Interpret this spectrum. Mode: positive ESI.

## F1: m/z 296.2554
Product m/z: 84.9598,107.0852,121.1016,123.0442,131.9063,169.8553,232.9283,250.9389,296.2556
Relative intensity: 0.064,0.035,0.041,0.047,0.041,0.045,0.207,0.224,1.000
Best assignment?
Ion formula probably C16H35NNaO2+. Another ion of the same compound would help confirm this. Retention 5.1 min.

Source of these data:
Source: Rattus
Instrument: Q Exactive
Preparation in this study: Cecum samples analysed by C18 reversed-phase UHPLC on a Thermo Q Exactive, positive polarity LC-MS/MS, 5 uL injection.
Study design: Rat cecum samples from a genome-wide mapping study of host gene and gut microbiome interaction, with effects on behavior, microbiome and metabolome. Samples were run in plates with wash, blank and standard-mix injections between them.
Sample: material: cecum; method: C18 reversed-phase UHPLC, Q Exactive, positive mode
Title: SEED - Rat Cecum
